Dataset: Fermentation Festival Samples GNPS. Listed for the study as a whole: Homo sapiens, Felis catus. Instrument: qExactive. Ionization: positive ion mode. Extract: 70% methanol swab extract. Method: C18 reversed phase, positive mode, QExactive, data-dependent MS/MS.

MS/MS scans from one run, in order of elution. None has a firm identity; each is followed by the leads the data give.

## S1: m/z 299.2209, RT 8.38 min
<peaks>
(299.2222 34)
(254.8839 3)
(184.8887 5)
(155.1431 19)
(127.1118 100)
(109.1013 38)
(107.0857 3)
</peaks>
Small ions: 155.1431 C10H19O+, 127.1118 C8H15O+, 109.1013 C8H13+.

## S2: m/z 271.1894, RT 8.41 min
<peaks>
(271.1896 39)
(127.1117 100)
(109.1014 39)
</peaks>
Small ions: 127.1117 C8H15O+, 109.1014 C8H13+.

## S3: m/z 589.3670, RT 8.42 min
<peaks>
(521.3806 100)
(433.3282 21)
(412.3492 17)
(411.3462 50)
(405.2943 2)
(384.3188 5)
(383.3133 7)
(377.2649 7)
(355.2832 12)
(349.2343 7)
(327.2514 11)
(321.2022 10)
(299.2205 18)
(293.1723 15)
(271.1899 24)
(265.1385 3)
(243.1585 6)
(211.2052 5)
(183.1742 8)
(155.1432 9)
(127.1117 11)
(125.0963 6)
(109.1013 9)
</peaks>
Small ions: 155.1432 C10H19O+, 127.1117 C8H15O+, 125.0963 C8H13O+, 109.1013 C8H13+.

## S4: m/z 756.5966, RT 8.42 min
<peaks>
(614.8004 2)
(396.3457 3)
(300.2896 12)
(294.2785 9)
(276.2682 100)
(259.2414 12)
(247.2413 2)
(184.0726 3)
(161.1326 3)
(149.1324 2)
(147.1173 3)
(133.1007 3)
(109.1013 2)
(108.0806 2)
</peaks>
Not annotated.

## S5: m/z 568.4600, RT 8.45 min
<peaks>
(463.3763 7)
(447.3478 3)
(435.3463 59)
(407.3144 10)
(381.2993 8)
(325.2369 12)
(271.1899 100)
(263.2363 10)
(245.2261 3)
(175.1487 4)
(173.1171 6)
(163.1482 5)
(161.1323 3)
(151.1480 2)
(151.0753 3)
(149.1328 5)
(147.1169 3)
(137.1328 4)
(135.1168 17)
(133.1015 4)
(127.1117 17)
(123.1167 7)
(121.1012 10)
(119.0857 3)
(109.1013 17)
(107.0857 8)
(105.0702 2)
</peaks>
Small ions: 173.1171 C9H17O3+, 163.1482 C12H19+, 135.1168 C10H15+, 127.1117 C8H15O+, 123.1167 C9H15+, 121.1012 C9H13+, 109.1013 C8H13+, 107.0857 C8H11+.

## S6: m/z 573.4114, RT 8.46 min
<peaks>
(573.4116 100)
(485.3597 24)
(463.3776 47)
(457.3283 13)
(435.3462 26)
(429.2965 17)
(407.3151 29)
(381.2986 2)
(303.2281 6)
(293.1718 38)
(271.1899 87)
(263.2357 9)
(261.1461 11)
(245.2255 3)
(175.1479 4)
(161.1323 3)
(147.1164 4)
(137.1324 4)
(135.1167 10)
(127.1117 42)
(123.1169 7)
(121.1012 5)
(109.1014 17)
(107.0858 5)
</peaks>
Small ions: 135.1167 C10H15+, 127.1117 C8H15O+, 123.1169 C9H15+, 121.1012 C9H13+, 109.1014 C8H13+, 107.0858 C8H11+.

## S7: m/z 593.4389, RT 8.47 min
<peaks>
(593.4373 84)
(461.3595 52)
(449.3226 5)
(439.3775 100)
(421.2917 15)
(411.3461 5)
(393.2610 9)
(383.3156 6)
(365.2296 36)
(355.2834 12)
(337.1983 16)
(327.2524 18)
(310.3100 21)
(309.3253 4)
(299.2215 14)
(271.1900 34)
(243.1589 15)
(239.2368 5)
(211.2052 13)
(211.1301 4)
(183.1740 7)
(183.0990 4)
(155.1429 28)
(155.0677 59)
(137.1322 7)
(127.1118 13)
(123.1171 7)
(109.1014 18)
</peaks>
Small ions: 155.1429 C10H19O+, 137.1322 C10H17+, 127.1118 C8H15O+, 123.1171 C9H15+, 109.1014 C8H13+.

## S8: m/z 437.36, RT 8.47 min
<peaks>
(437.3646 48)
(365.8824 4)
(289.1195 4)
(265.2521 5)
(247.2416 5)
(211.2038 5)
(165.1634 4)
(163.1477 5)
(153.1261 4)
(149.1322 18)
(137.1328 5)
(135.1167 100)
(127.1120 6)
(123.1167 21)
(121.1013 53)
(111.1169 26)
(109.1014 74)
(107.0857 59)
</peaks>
Small ions: 149.1322 C11H17+, 135.1167 C10H15+, 127.1120 C8H15O+, 123.1167 C9H15+, 121.1013 C9H13+, 111.1169 C8H15+, 109.1014 C8H13+, 107.0857 C8H11+.

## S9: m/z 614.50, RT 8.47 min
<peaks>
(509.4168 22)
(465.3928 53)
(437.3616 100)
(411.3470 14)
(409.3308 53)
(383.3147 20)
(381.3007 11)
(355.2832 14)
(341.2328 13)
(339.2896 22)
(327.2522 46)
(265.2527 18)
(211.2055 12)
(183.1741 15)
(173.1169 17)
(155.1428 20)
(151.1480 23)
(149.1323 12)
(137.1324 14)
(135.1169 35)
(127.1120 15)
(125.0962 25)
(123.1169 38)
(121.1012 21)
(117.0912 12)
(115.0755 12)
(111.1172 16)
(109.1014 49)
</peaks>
Small ions: 155.1428 C10H19O+, 151.1480 C11H19+, 149.1323 C11H17+, 137.1324 C10H17+, 135.1169 C10H15+, 127.1120 C8H15O+, 125.0962 C8H13O+, 123.1169 C9H15+, 121.1012 C9H13+, 117.0912 C6H13O2+, 115.0755 C6H11O2+, 111.1172 C8H15+, 109.1014 C8H13+.

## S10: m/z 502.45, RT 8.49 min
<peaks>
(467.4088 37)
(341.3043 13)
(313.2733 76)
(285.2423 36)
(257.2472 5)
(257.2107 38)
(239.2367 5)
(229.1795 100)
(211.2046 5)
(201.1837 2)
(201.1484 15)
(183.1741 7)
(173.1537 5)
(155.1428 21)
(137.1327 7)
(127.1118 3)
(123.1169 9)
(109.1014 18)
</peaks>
Small ions: 155.1428 C10H19O+, 137.1327 C10H17+, 123.1169 C9H15+, 109.1014 C8H13+.

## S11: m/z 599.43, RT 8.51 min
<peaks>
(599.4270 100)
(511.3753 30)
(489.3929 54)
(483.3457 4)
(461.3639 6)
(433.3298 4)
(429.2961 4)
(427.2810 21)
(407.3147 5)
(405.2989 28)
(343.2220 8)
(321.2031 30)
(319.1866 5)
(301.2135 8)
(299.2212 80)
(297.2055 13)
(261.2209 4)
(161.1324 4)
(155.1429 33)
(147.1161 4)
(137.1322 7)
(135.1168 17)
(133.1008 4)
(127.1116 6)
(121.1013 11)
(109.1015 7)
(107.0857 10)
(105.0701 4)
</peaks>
Small ions: 161.1324 C12H17+, 155.1429 C10H19O+, 147.1161 C11H15+, 137.1322 C10H17+, 135.1168 C10H15+, 133.1008 C10H13+, 127.1116 C8H15O+, 121.1013 C9H13+, 109.1015 C8H13+, 107.0857 C8H11+.

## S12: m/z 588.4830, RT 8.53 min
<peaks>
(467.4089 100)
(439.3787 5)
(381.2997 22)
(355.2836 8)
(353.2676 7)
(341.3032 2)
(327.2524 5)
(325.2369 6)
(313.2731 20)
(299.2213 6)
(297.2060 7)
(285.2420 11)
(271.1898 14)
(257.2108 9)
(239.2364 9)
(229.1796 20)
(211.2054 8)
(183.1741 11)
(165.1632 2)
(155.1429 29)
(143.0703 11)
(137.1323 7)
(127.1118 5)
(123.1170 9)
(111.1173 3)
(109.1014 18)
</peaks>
Small ions: 155.1429 C10H19O+, 143.0703 C7H11O3+, 137.1323 C10H17+, 123.1170 C9H15+, 109.1014 C8H13+.

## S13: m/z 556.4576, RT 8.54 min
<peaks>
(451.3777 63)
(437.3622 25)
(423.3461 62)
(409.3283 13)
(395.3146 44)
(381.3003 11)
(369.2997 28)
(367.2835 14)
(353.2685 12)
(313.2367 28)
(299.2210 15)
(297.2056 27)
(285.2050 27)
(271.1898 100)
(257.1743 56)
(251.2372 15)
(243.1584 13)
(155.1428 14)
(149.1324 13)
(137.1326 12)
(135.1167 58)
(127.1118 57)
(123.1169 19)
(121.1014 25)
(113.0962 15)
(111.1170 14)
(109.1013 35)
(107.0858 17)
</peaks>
Small ions: 155.1428 C10H19O+, 149.1324 C11H17+, 137.1326 C10H17+, 135.1167 C10H15+, 127.1118 C8H15O+, 123.1169 C9H15+, 121.1014 C9H13+, 113.0962 C7H13O+, 111.1170 C8H15+, 109.1013 C8H13+, 107.0858 C8H11+.

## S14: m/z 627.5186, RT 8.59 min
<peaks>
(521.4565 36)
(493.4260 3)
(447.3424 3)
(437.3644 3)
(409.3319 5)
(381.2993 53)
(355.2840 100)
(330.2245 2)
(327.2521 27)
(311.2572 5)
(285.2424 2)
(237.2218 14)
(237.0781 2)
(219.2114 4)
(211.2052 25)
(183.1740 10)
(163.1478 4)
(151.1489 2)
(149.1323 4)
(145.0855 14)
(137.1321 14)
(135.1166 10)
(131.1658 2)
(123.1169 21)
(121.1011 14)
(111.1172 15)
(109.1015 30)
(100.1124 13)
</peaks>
Small ions: 137.1321 C10H17+, 135.1166 C10H15+, 123.1169 C9H15+, 121.1011 C9H13+, 111.1172 C8H15+, 109.1015 C8H13+, 100.1124 C6H14N+.

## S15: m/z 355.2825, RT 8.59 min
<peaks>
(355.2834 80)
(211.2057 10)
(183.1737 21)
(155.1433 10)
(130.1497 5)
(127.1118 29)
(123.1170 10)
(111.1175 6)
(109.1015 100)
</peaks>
Small ions: 155.1433 C10H19O+, 127.1118 C8H15O+, 123.1170 C9H15+, 109.1015 C8H13+.
